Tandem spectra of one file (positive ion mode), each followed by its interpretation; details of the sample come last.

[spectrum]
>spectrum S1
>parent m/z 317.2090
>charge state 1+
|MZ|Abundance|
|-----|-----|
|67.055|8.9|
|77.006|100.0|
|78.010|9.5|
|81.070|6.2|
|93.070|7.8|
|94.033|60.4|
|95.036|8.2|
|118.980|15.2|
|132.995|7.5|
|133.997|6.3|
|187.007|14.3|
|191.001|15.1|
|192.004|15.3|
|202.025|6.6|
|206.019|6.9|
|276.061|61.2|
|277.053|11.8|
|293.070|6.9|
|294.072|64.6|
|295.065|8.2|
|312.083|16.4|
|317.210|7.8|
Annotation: Ion formula probably C20H29O3+. This scan alone may not settle the call. Some main peaks are unassigned, so the spectrum may be mixed. Retention time: 282 s.

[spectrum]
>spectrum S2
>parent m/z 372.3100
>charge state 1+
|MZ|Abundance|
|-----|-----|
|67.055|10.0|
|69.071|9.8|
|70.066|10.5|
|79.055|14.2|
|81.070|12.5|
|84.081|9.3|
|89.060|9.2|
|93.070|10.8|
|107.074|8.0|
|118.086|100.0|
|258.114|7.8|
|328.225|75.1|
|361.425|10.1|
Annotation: Ion formula probably C21H42NO4+. This scan alone may not settle the call. Estimated probability 0.77. Retention time: 282 s.
Peak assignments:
  67.055: C5H7+
  69.071: C5H9+
  70.066: C4H8N+
  79.055: C6H7+
  81.070: C6H9+
  84.081: C5H10N+
  93.070: C7H9+
  118.086: C5H12NO2+

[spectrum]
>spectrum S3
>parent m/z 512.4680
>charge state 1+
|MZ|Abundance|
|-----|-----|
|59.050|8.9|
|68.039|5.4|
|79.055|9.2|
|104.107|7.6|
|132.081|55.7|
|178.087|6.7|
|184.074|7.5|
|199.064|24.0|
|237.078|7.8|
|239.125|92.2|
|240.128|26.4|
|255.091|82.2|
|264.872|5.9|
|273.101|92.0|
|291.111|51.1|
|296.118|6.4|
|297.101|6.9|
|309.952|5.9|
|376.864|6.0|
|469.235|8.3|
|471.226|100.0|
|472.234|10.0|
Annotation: Fragments with one fitting formula: 104.107 C5H14NO+, 79.055 C6H7+, 59.050 C3H7O+. Retention time: 282 s.

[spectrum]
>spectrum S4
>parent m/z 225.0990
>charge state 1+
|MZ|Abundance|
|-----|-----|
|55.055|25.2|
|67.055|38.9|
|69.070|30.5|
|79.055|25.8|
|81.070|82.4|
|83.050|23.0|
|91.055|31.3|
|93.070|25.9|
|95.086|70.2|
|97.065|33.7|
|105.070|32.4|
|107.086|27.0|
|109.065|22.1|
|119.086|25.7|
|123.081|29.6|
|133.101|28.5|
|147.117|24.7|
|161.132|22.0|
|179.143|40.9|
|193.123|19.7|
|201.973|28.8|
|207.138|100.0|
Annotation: Fragments with one fitting formula: 119.086 C9H11+, 107.086 C8H11+, 105.070 C8H9+, 95.086 C7H11+, 93.070 C7H9+, 91.055 C7H7+, 81.070 C6H9+, 79.055 C6H7+, 69.070 C5H9+, 67.055 C5H7+, 55.055 C4H7+. Often a marker: 91.055 (benzyl or tropylium); isomers are possible. Retention time: 283 s.

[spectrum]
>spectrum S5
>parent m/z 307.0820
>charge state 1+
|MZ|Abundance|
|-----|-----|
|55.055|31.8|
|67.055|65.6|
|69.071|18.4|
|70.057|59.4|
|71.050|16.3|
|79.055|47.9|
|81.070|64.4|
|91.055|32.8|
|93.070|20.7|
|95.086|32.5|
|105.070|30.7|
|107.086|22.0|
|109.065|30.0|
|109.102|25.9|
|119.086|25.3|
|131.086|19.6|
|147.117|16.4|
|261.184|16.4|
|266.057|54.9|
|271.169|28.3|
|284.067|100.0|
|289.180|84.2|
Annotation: Ion formula probably C16H11N4O3+. This spectrum alone may not be enough to confirm it. Retention time: 283 s.

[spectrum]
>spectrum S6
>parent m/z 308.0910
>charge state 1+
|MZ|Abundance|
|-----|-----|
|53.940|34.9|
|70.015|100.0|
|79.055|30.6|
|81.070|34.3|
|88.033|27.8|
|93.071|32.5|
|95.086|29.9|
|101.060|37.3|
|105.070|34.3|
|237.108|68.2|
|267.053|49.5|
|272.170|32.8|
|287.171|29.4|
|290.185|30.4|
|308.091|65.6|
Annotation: Ion formula probably C17H11N5Na+. Retention time: 283 s.

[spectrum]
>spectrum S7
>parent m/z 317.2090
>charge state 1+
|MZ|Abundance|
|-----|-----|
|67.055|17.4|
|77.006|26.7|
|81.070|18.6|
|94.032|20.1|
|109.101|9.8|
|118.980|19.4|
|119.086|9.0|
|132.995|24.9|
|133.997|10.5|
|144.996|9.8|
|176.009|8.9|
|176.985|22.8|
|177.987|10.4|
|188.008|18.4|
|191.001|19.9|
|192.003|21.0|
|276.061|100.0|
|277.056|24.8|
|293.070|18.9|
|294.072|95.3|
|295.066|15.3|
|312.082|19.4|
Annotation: Ion formula probably C20H29O3+. Some main peaks are unassigned, so the spectrum may be mixed. Retention time: 283 s.

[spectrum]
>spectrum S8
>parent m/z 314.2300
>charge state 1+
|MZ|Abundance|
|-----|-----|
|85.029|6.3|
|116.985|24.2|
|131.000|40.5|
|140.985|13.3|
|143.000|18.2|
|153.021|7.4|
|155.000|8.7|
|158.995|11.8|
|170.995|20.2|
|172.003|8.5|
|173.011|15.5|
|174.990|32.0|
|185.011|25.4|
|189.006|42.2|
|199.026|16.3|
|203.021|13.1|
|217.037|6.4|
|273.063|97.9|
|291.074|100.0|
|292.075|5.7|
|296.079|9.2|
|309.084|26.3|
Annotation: Ion formula probably C17H32NO4+. This scan alone may not settle the call. Some main peaks are unassigned, so the spectrum may be mixed. Retention time: 283 s.

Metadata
Organism or sample type: Papio
Mass spectrometer: Q Exactive
Preparation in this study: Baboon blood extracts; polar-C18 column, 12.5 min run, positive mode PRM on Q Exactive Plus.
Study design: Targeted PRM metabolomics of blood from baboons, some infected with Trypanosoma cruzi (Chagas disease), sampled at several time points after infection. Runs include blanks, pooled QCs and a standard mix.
Material: blood
Method: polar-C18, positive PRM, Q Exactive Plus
Dataset: Massive UTEP BB Pos PRM 04192019
